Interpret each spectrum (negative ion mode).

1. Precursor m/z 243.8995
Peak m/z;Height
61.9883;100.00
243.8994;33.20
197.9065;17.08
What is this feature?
Reads as inorganic or metal-containing ion. A better scan would help confirm this. (p = 0.78). It comes off at 1.0 min. CE 57.

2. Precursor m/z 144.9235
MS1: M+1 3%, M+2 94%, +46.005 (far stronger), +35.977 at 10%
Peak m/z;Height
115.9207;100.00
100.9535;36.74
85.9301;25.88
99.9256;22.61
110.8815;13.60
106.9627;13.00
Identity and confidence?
Reads as inorganic or metal-containing ion. (p = 0.80). It comes off at 1.0 min. CE 57.

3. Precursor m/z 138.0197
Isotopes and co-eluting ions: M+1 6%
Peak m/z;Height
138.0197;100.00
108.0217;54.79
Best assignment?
Likely formula C6H5NO3 ([M-H]-, ion C6H4NO3-). It comes off at 1.0 min. CE 57.

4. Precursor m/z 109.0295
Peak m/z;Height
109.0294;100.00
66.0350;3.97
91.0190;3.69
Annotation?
Ion formula C6H5O2-; adduct and structure open. A better scan would help confirm this. It comes off at 1.1 min. CE 57.

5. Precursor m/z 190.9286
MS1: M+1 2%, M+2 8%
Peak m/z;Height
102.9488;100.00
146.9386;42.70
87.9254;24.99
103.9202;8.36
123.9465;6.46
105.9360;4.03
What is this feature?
Reads as inorganic or metal-containing ion. (p = 0.80). It comes off at 1.1 min. CE 57.

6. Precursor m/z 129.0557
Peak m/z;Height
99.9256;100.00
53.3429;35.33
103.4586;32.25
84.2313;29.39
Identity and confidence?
Ion formula C6H9O3-; adduct and structure open. A better scan would help confirm this. Some main peaks are unassigned, so the spectrum may be mixed. The spectrum may be mixed. It comes off at 1.1 min. CE 57.

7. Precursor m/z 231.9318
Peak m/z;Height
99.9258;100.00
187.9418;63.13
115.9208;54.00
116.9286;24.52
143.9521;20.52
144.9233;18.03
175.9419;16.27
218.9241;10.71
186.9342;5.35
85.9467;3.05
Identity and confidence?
Reads as inorganic or metal-containing ion. (p = 0.80). It comes off at 1.1 min. CE 57.

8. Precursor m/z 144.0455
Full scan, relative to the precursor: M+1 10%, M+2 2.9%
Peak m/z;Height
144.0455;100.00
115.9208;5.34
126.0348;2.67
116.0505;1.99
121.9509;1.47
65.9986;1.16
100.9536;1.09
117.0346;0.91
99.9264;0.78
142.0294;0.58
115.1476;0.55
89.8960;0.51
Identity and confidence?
Likely formula C9H7NO ([M-H]-, ion C9H6NO-). It comes off at 1.1 min. CE 57.

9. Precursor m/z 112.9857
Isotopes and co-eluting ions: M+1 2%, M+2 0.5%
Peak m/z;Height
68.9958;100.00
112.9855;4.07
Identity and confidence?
Likely Trifluoroacetic acid, O=C(O)C(F)(F)F (C2HF3O2, [M-H]-). Likely class: Carboxylic acids and derivatives. A better scan would help confirm this. (p = 0.72). It comes off at 1.1 min. CE 57.
Candidates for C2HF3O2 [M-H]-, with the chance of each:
  0.72 Trifluoroacetic acid, O=C(O)C(F)(F)F
  0.28 not listed

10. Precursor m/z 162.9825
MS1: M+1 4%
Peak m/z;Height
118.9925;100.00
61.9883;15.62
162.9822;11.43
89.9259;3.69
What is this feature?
Tentative composition C3F5O2-. (p = 0.85). It comes off at 1.1 min. CE 57.

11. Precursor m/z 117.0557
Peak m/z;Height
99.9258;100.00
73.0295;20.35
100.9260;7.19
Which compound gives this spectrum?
Tentative composition C5H9O3-. This spectrum alone may not be enough to confirm it. The spectrum may be mixed. It comes off at 1.1 min. CE 57.

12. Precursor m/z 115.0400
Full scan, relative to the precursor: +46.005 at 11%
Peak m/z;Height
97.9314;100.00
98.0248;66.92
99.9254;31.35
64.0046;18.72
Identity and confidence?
Tentative composition C5H7O3-. Some main peaks are unassigned, so the spectrum may be mixed. It comes off at 1.1 min. CE 57.

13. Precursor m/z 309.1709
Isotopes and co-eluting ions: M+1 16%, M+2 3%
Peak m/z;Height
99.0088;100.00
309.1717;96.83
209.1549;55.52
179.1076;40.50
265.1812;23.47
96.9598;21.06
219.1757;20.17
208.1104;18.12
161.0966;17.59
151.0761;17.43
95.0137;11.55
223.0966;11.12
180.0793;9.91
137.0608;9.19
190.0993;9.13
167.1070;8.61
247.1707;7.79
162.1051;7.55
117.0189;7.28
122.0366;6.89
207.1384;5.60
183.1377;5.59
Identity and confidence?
Likely formula C17H26O5 ([M-H]-, ion C17H25O5-). A better scan would help confirm this. (p = 0.92). It comes off at 1.1 min. CE 57.

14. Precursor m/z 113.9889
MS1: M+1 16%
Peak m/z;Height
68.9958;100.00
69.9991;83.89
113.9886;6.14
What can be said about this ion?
Likely Trifluoroacetic acid, O=C(O)C(F)(F)F (C2HF3O2, [M-H]-). Likely class: Carboxylic acids and derivatives. The selected precursor is its M+1 isotope peak. (p = 0.72). It comes off at 1.1 min. CE 57.

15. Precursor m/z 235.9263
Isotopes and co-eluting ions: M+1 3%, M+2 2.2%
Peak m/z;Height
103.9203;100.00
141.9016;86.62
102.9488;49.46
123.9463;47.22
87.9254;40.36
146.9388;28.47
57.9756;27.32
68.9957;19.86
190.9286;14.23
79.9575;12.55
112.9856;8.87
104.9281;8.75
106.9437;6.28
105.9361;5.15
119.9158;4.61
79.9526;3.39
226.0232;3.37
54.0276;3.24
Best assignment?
Reads as inorganic or metal-containing ion. (p = 0.80). It comes off at 1.1 min. CE 57.

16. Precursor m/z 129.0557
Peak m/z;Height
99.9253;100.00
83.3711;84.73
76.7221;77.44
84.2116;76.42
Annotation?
Ion formula C6H9O3-; adduct and structure open. A better scan would help confirm this. Some main peaks are unassigned, so the spectrum may be mixed. It comes off at 1.1 min. CE 57.

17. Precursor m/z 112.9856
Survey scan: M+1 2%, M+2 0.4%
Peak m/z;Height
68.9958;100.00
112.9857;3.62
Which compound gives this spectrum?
Ion formula C2F3O2-; adduct and structure open. Possibly formed in the source. (p = 0.93). It comes off at 1.1 min. CE 57.

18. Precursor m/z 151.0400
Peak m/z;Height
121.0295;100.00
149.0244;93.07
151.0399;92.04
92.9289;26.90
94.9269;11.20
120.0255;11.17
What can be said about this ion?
Likely formula C8H8O3 ([M-H]-, ion C8H7O3-). It comes off at 1.1 min. CE 57.

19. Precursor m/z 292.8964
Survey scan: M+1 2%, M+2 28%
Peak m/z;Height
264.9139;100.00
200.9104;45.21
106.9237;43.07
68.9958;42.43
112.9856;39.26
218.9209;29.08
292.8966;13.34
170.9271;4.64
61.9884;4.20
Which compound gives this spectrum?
Reads as inorganic or metal-containing ion. (p = 0.80). It comes off at 1.2 min. CE 57.

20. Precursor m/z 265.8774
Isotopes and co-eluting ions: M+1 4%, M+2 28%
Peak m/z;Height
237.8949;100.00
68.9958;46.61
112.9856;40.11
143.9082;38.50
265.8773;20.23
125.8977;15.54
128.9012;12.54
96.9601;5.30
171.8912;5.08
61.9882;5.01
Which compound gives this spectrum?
Reads as inorganic or metal-containing ion. (p = 0.80). It comes off at 1.2 min. CE 57.

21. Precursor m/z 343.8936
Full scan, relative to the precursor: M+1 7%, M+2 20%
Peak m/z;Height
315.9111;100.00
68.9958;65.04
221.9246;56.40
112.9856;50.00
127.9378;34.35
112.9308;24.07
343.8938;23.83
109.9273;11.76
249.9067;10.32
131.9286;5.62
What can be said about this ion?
Reads as inorganic or metal-containing ion. (p = 0.80). It comes off at 1.2 min. CE 57.

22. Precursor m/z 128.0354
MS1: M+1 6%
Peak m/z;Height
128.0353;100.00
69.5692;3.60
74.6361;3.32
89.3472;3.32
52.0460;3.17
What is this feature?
Ion formula C5H6NO3-; adduct and structure open. A better scan would help confirm this. It comes off at 1.2 min. CE 57.

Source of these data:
Organism listed for the study: Eggerthella lenta
Acquired on: Thermo Q Exactive HF hybrid Orbitrap
This injection: chromatography: HILIC; ACQUITY UPLC BEH Amide (150 x 2.1mm,1.7um); strain: c; time point: TP4; sample: R_c_TP4i_3; material: Bacterial culture supernatant
Title: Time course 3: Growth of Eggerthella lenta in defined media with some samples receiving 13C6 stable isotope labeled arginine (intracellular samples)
